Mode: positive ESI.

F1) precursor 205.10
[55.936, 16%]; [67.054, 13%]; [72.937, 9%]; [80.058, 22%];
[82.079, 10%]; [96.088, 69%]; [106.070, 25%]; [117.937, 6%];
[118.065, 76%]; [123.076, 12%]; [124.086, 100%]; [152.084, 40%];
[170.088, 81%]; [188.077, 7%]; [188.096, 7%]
Likely inorganic or metal-containing ion. This scan alone may not settle the call. tR 5.7 min.

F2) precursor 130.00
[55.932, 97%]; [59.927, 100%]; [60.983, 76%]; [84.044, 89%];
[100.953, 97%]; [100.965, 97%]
Likely inorganic or metal-containing ion. tR 5.7 min.

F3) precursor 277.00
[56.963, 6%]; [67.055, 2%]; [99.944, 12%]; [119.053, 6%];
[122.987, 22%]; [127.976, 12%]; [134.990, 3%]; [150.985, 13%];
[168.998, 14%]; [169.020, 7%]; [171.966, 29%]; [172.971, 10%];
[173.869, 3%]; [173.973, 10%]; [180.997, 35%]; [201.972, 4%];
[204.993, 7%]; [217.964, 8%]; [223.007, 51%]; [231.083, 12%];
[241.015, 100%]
Likely inorganic or metal-containing ion. This scan alone may not settle the call. tR 5.7 min.

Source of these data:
Organism: Mus musculus
Acquired on: ABI Sciex 5600 TripleTOF
Material: serum
Genotype: wild type
Treatment: PCB126
This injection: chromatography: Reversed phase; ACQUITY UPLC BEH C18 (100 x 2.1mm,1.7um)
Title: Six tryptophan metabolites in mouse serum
